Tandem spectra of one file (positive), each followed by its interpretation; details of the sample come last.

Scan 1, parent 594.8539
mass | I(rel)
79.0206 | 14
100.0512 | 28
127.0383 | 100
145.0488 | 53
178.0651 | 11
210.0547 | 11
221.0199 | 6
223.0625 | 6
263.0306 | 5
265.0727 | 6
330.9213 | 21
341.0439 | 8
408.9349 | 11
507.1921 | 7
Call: Small ions: 145.0488 C6H9O4+, 127.0383 C6H7O3+. Elutes at 5.4 min.

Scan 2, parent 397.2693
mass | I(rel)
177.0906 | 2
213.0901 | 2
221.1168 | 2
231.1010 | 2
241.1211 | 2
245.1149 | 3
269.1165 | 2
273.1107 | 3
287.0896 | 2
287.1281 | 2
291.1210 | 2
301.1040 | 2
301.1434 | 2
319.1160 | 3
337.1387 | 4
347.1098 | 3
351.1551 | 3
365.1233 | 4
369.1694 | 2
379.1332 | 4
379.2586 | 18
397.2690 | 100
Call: Tentative composition C21H37N2O5+. A better scan would help confirm this. Elutes at 5.0 min.

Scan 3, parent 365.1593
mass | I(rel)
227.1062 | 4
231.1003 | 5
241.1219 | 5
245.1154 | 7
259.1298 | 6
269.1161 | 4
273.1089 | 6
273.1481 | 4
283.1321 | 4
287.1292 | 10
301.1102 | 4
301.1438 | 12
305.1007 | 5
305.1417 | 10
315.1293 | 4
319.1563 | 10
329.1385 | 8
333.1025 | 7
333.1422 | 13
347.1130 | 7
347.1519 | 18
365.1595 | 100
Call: Ion formula C19H25O7+; adduct and structure open. A better scan would help confirm this. Elutes at 4.7 min.

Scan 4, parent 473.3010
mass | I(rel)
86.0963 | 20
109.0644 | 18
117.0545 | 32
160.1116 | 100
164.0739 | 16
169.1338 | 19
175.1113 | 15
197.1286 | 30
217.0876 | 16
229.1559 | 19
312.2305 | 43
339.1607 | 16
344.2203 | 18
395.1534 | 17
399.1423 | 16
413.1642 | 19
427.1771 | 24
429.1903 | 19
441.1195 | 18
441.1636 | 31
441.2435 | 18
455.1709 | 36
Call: Small ions: 160.1116 C11H14N+, 117.0545 C5H9O3+, 109.0644 C7H9O+, 86.0963 C5H12N+. Elutes at 4.7 min.

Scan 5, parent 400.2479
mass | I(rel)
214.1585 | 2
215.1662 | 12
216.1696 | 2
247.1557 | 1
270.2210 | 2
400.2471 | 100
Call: Tentative composition C24H34NO4+. A better scan would help confirm this. Confidence 0.79. Elutes at 4.8 min.
Annotated peaks: 214.1585 C15H20N+ | 215.1662 C15H21N+• | 270.2210 C19H28N+ | 400.2471 precursor

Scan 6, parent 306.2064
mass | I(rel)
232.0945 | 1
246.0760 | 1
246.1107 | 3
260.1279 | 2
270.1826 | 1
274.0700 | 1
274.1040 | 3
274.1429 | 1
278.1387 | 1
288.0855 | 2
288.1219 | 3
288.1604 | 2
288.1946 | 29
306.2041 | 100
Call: Ranked ion formulas (unconfirmed): C18H28NO3+ (score 0.66, explains 23%). Top candidate: [M+H]+ of C18H27NO3. Mass differences fit H2O to 288.1946. Elutes at 4.8 min.

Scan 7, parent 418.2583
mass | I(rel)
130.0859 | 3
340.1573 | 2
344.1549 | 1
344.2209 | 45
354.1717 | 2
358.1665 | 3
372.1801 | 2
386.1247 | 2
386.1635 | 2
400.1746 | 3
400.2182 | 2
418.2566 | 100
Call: C24H36NO5+; most likely C24H35NO5 as [M+H]+. No structure assigned. Confidence 0.84. Elutes at 5.6 min.
Annotated peaks: 130.0859 C6H12NO2+ | 344.2209 C21H30NO3+ (C3H6O2 lost) | 418.2566 precursor

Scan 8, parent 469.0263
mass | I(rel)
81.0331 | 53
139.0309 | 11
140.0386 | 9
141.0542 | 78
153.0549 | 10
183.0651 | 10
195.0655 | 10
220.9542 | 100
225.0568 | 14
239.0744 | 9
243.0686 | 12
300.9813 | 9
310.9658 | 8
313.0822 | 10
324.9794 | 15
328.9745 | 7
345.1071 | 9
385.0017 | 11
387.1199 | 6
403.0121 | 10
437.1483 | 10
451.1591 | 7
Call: Small ions: 141.0542 C7H9O3+, 81.0331 C5H5O+. Elutes at 5.5 min.

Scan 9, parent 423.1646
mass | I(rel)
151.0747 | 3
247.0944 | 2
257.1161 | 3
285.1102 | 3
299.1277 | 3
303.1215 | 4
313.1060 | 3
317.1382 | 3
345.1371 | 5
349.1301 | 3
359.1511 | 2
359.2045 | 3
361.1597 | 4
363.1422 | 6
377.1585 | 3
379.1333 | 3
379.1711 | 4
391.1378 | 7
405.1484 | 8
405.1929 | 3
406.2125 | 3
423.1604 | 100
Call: Mass differences fit CH4O to 391.1378, CH2O2 to 377.1585, C2H4O2 to 363.1422. Elutes at 5.2 min.

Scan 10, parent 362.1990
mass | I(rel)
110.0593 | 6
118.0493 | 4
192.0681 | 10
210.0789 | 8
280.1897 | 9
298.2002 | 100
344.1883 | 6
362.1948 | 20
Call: Tentative composition C17H32NO5S+. A better scan would help confirm this. Confidence 0.79. Elutes at 5.5 min.
Annotated peaks: 110.0593 C6H8NO+ | 118.0493 C4H8NO3+ | 192.0681 C7H14NO3S+ | 210.0789 C7H16NO4S+ | 280.1897 C16H26NO3+ (CH6O2S lost) | 298.2002 C16H28NO4+ (CH4OS lost) | 344.1883 C17H30NO4S+ (H2O lost) | 362.1948 precursor

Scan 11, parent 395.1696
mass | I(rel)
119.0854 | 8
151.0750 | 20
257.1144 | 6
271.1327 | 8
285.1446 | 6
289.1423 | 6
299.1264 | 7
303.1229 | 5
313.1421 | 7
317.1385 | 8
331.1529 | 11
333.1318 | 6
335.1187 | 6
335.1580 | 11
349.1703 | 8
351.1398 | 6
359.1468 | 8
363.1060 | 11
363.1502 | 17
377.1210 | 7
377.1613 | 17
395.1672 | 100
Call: C20H27O8+; most likely C20H26O8 as [M+H]+. No structure assigned. Elutes at 4.9 min.

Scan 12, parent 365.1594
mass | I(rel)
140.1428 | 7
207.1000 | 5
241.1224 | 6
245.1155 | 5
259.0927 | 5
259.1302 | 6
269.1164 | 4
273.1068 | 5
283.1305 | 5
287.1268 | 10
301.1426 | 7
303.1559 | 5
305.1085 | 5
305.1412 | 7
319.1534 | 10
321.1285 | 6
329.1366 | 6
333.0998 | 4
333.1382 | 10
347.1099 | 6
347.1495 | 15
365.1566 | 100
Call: C19H25O7+; most likely C19H24O7 as [M+H]+. No structure assigned. Elutes at 5.1 min.

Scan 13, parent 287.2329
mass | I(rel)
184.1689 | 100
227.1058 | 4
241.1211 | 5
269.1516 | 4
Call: C15H31N2O3+; most likely C15H30N2O3 as [M+H]+. No structure assigned. A better scan would help confirm this. Confidence 0.75. Elutes at 4.8 min.
Annotated peaks: 184.1689 C11H22NO+

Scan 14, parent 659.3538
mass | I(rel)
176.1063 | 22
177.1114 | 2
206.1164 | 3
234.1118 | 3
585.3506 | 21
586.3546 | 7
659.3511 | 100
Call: Ranked ion formulas (unconfirmed): C36H55N2O5S2+ (score 0.24, explains 100%). Mass differences fit C2H2O3 to 585.3506. Elutes at 5.3 min.

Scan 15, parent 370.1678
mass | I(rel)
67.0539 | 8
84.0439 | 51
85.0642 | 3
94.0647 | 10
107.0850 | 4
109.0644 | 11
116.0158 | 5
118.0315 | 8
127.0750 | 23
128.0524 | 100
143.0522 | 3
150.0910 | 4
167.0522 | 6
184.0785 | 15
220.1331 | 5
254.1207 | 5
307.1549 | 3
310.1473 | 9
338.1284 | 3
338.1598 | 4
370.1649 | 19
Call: C18H28NO5S+; most likely C18H27NO5S as [M+H]+. No structure assigned. Confidence 0.83. Elutes at 5.3 min.
Annotated peaks: 67.0539 C5H7+ | 84.0439 C4H6NO+ | 94.0647 C6H8N+ | 109.0644 C7H9O+ | 116.0158 C4H6NOS+ | 118.0315 C4H8NOS+ | 127.0750 C7H11O2+ | 128.0524 C6H10NS+ | 150.0910 C9H12NO+ | 167.0522 C9H11OS+ | 184.0785 C9H14NOS+ | 220.1331 C13H18NO2+ | 254.1207 C13H20NO2S+ | 370.1649 precursor

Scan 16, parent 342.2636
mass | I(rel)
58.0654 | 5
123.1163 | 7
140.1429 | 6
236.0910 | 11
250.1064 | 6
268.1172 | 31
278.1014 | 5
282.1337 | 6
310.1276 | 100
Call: Tentative composition C19H36NO4+. Elutes at 5.1 min.

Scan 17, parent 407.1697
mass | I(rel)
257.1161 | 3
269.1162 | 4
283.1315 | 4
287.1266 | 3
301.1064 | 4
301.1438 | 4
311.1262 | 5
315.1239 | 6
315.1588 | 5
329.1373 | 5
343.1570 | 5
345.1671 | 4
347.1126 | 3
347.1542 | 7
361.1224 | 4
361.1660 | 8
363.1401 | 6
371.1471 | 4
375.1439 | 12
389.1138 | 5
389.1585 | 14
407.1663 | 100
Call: C21H27O8+; most likely C21H26O8 as [M+H]+. No structure assigned. Confidence 0.86. Elutes at 4.9 min.
Annotated peaks: 257.1161 C16H17O3+ | 269.1162 C17H17O3+ | 283.1315 C18H19O3+ | 287.1266 C17H19O4+ | 301.1064 C17H17O5+ | 311.1262 C19H19O4+ (C2H8O4 lost) | 315.1588 C19H23O4+ (C2H4O4 lost) | 329.1373 C19H21O5+ (C2H6O3 lost) | 345.1671 C20H25O5+ (CH2O3 lost) | 371.1471 C21H23O6+ (2 H2O lost) | 389.1585 C21H25O7+ (H2O lost) | 407.1663 precursor

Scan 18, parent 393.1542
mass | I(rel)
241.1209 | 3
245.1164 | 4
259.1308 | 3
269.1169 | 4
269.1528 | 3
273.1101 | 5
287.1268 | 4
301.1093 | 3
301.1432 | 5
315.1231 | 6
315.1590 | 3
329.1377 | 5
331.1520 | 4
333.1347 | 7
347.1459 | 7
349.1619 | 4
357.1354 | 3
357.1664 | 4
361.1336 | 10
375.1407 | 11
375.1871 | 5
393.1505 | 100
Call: Mass differences fit CH2O2 + H2O to 329.1377. Elutes at 5.0 min.

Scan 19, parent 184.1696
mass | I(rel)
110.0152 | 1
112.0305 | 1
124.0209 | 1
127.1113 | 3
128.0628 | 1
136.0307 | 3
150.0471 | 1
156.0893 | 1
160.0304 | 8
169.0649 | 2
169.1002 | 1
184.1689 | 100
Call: Tentative composition C11H22NO+. Elutes at 4.8 min.

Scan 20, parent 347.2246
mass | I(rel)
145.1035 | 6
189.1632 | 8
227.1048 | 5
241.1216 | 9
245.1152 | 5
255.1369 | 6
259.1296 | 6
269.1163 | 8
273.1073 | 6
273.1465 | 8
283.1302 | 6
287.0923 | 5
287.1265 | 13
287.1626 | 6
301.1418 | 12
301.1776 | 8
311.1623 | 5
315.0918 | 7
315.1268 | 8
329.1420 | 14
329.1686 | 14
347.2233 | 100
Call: No confident match or formula. Elutes at 5.5 min.

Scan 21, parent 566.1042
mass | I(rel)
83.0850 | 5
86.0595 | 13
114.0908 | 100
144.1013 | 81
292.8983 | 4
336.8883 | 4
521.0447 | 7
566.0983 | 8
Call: Small ions: 144.1013 C7H14NO2+, 114.0908 C6H12NO+, 86.0595 C4H8NO+, 83.0850 C6H11+. Elutes at 5.5 min.

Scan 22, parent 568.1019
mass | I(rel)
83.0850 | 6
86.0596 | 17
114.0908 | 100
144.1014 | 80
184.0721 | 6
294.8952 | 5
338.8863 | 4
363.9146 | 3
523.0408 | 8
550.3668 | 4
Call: Small ions: 144.1014 C7H14NO2+, 114.0908 C6H12NO+, 86.0596 C4H8NO+, 83.0850 C6H11+. Elutes at 5.5 min.

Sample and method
Source given for the study: environmental samples
MS platform: LTQ Orbitrap Elite
Study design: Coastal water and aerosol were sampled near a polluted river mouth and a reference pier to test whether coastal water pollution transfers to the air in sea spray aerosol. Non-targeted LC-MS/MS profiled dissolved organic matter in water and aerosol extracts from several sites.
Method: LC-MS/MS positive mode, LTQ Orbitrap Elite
Latitude and longitude as deposited: 32.87 N, 117.26 W
Material: seawater or river water
Extract: PPL solid-phase extraction
Setting: surf zone
Study: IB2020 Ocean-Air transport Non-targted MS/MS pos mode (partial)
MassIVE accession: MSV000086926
